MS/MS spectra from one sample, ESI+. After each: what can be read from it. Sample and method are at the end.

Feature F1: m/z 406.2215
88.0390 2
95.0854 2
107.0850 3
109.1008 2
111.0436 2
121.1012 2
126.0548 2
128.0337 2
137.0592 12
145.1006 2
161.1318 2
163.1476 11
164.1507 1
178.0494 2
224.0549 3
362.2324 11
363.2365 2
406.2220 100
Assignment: Main product ions: 163.1476 C12H19+, 137.0592 C8H9O2+. Ion C22H32NO6+, likely [M+H]+ of C22H31NO6; structure open. Estimated probability 0.77. RT 7.9 min.

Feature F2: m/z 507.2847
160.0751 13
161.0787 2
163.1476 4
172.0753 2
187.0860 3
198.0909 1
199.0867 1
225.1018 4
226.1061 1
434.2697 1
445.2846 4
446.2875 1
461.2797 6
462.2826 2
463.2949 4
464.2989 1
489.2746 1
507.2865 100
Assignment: Fragments: 463.2949 C29H39N2O3+, 461.2797 C29H37N2O3+, 445.2846 C29H37N2O2+, 225.1018 C14H13N2O+, 163.1476 C12H19+, 160.0751 C10H10NO+. Tentative composition C30H39N2O5+. Estimated probability 0.51. RT 8.6 min.

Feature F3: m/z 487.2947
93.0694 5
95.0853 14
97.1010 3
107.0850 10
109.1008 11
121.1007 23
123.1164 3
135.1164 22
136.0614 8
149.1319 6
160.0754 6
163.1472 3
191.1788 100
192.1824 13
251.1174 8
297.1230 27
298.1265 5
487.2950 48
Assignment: Small ions: 135.1164 C10H15+, 121.1007 C9H13+, 95.0853 C7H11+. RT 8.6 min.

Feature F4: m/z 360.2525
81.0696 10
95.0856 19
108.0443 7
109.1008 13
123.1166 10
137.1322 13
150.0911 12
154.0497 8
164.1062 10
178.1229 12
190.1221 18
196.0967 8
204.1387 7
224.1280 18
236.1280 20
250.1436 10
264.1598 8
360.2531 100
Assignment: Peaks explained: 236.1280 C13H18NO3+, 95.0856 C7H11+. Tentative composition C22H34NO3+. Estimated probability 0.79. RT 8.4 min.

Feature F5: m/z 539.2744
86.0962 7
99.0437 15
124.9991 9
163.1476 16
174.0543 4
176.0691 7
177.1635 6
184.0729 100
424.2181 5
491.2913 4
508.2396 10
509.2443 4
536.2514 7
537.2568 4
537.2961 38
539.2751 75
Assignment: Small ions: 163.1476 C12H19+, 86.0962 C5H12N+. RT 8.7 min.

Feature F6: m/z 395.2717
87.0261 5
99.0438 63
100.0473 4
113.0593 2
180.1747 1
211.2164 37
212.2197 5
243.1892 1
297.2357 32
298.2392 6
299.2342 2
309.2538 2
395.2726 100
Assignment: Candidate ion formulas, none certain: C22H39N2O2S+ 0.37. RT 8.5 min.

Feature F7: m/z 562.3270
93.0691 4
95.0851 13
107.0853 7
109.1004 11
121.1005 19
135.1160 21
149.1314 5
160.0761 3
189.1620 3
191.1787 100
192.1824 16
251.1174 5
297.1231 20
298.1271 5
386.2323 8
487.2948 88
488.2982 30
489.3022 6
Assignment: Mass differences fit C2H5NO2 to 487.2948. Small ions: 107.0853 C8H11+, 95.0851 C7H11+. RT 8.6 min.

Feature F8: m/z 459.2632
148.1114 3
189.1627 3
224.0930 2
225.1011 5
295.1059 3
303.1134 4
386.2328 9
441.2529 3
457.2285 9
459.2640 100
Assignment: Tentative composition C29H35N2O3+. This scan alone may not settle the call. Estimated probability 0.86. RT 8.4 min.

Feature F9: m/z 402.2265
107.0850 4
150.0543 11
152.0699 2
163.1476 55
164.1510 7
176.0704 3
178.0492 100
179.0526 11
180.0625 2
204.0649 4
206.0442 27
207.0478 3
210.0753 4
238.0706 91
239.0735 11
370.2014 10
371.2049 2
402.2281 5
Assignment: Peaks explained: 238.0706 C11H12NO5+, 178.0492 C9H8NO3+, 163.1476 C12H19+. Ion C23H32NO5+, likely [M+H]+ of C23H31NO5; structure open. Estimated probability 0.88. RT 8.5 min.

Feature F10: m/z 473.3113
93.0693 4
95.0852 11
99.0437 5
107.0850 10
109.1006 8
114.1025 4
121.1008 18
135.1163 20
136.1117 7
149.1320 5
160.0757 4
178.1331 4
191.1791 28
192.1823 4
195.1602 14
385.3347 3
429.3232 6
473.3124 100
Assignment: Mass differences fit CO2 to 429.3232. Small ions: 135.1163 C10H15+, 121.1008 C9H13+, 95.0852 C7H11+. RT 7.9 min.

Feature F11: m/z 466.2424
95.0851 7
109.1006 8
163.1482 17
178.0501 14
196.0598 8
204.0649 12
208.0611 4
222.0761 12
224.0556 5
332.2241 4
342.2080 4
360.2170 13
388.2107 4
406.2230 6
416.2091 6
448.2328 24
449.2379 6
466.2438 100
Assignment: Assigned ions: 448.2328 C24H34NO7+, 360.2170 C21H30NO4+, 222.0761 C11H12NO4+, 204.0649 C11H10NO3+, 178.0501 C9H8NO3+, 163.1482 C12H19+. Tentative composition C24H36NO8+. Estimated probability 0.76. RT 8.4 min.

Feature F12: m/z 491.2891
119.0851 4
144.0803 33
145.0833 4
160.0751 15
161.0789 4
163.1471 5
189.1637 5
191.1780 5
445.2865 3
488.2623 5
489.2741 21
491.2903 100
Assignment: Peaks explained: 163.1471 C12H19+, 160.0751 C10H10NO+, 144.0803 C10H10N+. Tentative composition C30H39N2O4+. Estimated probability 0.65. RT 8.0 min.

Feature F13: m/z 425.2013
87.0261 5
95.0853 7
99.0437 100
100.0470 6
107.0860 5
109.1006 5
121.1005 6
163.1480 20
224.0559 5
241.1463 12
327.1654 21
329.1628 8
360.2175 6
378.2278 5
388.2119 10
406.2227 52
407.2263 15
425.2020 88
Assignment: Small ions: 163.1480 C12H19+, 95.0853 C7H11+. RT 8.2 min.

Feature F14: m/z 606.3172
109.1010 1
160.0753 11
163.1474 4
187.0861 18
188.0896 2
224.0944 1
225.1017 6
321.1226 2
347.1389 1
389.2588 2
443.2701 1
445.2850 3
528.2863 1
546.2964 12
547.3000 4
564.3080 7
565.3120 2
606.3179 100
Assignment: Candidate ion formulas, none certain: C34H44N3O7+ 0.15. Mass differences fit C2H2O to 564.3080, C2H4O2 to 546.2964. Small ions: 109.1010 C8H13+. RT 8.6 min.

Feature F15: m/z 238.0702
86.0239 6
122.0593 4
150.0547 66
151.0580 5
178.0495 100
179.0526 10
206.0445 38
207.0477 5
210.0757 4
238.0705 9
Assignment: Fragment formulas: 210.0757 C10H12NO4+, 206.0445 C10H8NO4+, 178.0495 C9H8NO3+, 150.0547 C8H8NO2+, 122.0593 C7H8NO+, 86.0239 C3H4NO2+. Ion C11H12NO5+, likely [M+H]+ of C11H11NO5; structure open. Estimated probability 0.85. RT 8.5 min.
Possible structures for C11H11NO5 [M+H]+ (probability): methyl (Z)-3-(3,4-dihydroxyphenyl)-2-formamidoacrylate, COC(=O)C(=Cc1ccc(O)c(O)c1)NC=O, p=0.06; methyl 7-methoxy-3-oxo-4H-1,4-benzoxazine-5-carboxylate, COC(=O)c1cc(OC)cc2c1NC(=O)CO2, p=0.05; other, p=0.89

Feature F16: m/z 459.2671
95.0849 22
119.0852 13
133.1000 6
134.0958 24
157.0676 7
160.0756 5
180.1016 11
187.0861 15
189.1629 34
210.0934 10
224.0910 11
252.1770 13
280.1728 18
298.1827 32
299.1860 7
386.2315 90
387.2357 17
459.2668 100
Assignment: Small ions: 134.0958 C9H12N+, 119.0852 C9H11+. RT 8.0 min.

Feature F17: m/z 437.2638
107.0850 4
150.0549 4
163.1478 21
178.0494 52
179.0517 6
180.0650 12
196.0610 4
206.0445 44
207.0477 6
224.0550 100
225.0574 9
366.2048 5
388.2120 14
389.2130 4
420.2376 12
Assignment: Peaks explained: 388.2120 C22H30NO5+, 224.0550 C10H10NO5+, 206.0445 C10H8NO4+, 180.0650 C9H10NO3+, 178.0494 C9H8NO3+, 163.1478 C12H19+. Tentative composition C23H37N2O6+. Estimated probability 0.70. RT 8.4 min.

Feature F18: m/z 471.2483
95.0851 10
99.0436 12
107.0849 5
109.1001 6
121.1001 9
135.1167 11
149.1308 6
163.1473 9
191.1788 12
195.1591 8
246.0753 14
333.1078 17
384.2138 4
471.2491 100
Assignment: Small ions: 135.1167 C10H15+, 95.0851 C7H11+. RT 8.1 min.

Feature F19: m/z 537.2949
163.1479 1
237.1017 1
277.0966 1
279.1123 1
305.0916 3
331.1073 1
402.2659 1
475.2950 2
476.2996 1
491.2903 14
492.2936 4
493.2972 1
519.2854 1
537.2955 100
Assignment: Peaks explained: 491.2903 C30H39N2O4+, 475.2950 C30H39N2O3+, 305.0916 C18H13N2O3+. Tentative composition C31H41N2O6+. Estimated probability 0.51. RT 8.0 min.

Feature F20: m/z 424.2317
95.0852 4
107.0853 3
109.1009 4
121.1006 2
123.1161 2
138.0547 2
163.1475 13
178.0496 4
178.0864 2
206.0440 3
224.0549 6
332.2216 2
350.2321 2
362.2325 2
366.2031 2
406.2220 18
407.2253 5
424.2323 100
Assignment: Assigned ions: 406.2220 C22H32NO6+, 224.0549 C10H10NO5+, 178.0496 C9H8NO3+, 163.1475 C12H19+, 109.1009 C8H13+, 95.0852 C7H11+. Tentative composition C22H34NO7+. Estimated probability 0.78. RT 7.9 min.

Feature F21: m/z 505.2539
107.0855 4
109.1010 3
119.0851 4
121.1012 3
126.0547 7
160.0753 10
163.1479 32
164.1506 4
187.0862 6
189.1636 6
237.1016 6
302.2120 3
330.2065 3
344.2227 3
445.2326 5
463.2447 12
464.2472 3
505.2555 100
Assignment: Candidate ion formulas, none certain: C26H37N2O8+ 0.09. Mass differences fit C2H2O to 463.2447, C2H4O2 to 445.2326. Small ions: 163.1479 C12H19+, 119.0851 C9H11+, 107.0855 C8H11+. RT 8.4 min.

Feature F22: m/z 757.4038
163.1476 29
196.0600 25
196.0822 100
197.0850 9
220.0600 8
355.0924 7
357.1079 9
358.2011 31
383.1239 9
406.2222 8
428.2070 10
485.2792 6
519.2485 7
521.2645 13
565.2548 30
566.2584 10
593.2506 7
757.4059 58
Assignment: Candidate ion formulas, none certain: C37H62N2O12P+ 0.15. Small ions: 163.1476 C12H19+. RT 7.9 min.

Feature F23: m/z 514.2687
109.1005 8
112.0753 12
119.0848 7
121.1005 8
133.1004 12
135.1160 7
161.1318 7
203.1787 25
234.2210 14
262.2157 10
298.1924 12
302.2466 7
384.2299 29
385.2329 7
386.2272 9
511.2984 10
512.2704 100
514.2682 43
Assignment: Small ions: 161.1318 C12H17+. RT 8.6 min.

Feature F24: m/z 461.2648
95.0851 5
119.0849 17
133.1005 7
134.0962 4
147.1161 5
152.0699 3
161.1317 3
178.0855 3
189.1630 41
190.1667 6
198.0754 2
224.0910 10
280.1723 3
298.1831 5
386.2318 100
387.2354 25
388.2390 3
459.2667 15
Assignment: Tentative composition C28H38NaO4+. This ion alone may not settle the call. Some main peaks are unassigned, so the spectrum may be mixed. RT 8.0 min.

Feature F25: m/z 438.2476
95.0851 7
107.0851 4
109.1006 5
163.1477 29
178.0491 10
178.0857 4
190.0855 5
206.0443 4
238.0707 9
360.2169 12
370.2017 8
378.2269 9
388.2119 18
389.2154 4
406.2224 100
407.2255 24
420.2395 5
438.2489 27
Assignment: Fragment formulas: 406.2224 C22H32NO6+, 388.2119 C22H30NO5+, 360.2169 C21H30NO4+, 163.1477 C12H19+. Ion C23H36NO7+, likely [M+H]+ of C23H35NO7; structure open. Estimated probability 0.85. RT 8.5 min.

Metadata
Organism or sample type: Dendrilla (sponge)
Study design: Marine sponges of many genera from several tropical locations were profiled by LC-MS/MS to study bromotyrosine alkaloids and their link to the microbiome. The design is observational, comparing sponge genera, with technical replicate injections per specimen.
Setting: Solomon Islands
Extract: dichloromethane-methanol (1:1)
Material: frozen sponge tissue
Method: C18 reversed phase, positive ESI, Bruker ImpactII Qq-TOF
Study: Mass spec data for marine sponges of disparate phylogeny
